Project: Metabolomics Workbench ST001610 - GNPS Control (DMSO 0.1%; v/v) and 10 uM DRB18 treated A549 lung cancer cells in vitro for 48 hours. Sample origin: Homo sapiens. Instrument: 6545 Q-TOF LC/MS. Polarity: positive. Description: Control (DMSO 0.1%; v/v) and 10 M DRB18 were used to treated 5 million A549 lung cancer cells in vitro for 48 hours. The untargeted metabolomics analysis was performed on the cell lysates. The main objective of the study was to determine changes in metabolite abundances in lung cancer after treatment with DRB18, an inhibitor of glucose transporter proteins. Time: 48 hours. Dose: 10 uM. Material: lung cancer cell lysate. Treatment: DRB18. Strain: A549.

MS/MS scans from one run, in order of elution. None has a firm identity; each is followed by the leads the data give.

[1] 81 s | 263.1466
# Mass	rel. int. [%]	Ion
90.0550	12	C3H8NO2+ loss of C5H11N5O2
91.0585	2
104.1082	3
132.0764	100	C4H10N3O2+ loss of C4H9N3O2
133.0805	10
What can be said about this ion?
Tentative composition C8H19N6O4+. Likely class: Carboxylic acids and derivatives.

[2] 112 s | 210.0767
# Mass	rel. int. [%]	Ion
70.0640	3
73.0281	24	C3H5O2+ loss of C7H7NO2
74.0053	6
74.0238	5	C2H4NO2+ loss of C8H8O2
94.9599	4
97.0257	3
100.0259	3
118.0656	9	C8H8N+ loss of C2H4O4
120.0108	12
121.0641	4	C8H9O+ loss of C2H3NO3
122.0144	5
122.9568	5
124.0887	5
124.9498	3
137.0599	8	C8H9O2+ loss of C2H3NO2
146.0613	24
149.0589	5	C9H9O2+ loss of CH3NO2
151.9883	2
164.0704	100	C9H10NO2+ loss of CH2O2
165.0744	27
165.1011	4
165.9738	3
166.0765	8
166.0898	4
Annotation?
Likely formula C10H11NO4 ([M+H]+, ion C10H12NO4+).
Chance of each structure for C10H11NO4 [M+H]+: O=C(O)C1Cc2cc(O)c(O)cc2CN1 0.16 | 7,8-dihydroxy-1,2,3,4-tetrahydroisoquinoline-3-carboxylate, O=C(O)C1Cc2ccc(O)c(O)c2CN1 0.14 | 2-amino-3-(1-carboxyethyl)benzoic acid, CC(C(=O)O)c1cccc(C(=O)O)c1N 0.04 | something else 0.66

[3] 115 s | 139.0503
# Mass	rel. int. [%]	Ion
93.0437	33	C5H5N2+ loss of CH2O2
94.0489	3
95.0600	12	C5H7N2+ loss of CO2
97.0372	6
98.9743	2
121.0388	100	C6H5N2O+ loss of H2O
122.0422	6
124.0422	2
139.0501	45	C6H7N2O2+ (precursor)
Annotation?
Tentative composition C6H7N2O2+. This spectrum alone may not be enough to confirm it.
Chance of each structure for C6H6N2O2 [M+H]+: Urocanic acid, O=C(O)C=Cc1cnc[nH]1 0.48 | something else 0.52

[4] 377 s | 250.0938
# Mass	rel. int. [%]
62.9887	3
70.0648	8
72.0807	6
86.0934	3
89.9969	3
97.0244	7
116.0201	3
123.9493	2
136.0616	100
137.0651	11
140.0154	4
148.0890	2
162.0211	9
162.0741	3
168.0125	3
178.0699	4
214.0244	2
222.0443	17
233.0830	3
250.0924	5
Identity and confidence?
Candidate ion formulas, none certain: C10H12N5O3+ 0.13. Low-mass fragments fit 136.0616 C5H6N5+, 72.0807 C4H10N+, 70.0648 C4H8N+. Possible markers: 136.0616 (protonated adenine).

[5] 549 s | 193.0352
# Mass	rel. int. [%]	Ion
58.9967	4
78.9687	5
87.0257	100	C4H7S+ loss of C3H6O2S
88.0262	2
88.0394	3
121.0134	49	C4H9S2+ loss of C3H4O2
193.0343	22	C7H13O2S2+ (precursor)
Annotation?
Tentative composition C7H13O2S2+.

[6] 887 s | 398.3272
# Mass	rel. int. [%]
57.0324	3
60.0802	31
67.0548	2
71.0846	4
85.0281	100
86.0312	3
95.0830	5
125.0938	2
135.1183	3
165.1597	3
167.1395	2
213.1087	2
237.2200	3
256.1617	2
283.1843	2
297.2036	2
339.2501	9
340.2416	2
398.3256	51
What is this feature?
Candidate ion formulas, none certain: C23H44NO4+ 0.55. Top candidate: [M+H]+ of C23H43NO4. If C23H44NO4+: peaks explained: 85.0281 C4H5O2+, 60.0802 C3H10N+.

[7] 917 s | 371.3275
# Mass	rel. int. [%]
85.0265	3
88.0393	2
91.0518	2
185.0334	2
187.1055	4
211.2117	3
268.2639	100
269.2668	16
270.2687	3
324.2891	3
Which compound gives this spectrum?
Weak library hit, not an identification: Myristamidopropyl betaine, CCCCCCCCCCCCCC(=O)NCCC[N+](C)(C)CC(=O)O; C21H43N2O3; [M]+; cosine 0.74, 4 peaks. Candidate ion formulas, none certain: C21H43N2O3+ 0.43.

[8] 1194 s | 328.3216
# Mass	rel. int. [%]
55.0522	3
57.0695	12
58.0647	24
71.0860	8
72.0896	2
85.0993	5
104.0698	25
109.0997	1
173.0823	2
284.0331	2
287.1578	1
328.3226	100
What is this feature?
Low-mass fragments fit 58.0647 C3H8N+, 57.0695 C4H9+.

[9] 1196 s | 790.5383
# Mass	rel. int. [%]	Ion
69.0647	7
83.0837	4
86.0964	25	C5H12N+
89.0597	8
93.0693	5	C7H9+
95.0853	8	C7H11+
117.0895	4
118.0694	6
121.0987	7
136.1256	6
146.9811	5
150.1344	4
164.0091	7
172.1235	4
183.9419	7
184.0728	100	C5H15NO4P+
185.0799	14	C9H13O4+
186.0797	4
231.2068	4
258.2776	5
265.2527	5	C18H33O+
266.1421	6
371.1541	6
491.3687	4
493.3875	7	C30H53O5+
531.3649	5
589.4841	5
611.4604	23
649.5100	34
650.5216	17
651.5314	81	C43H71O4+ loss of C2H6NO4P
652.5410	25
733.5182	5
735.4523	49
735.5460	8
776.5312	6
Annotation?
Tentative composition C45H77NO8P+.
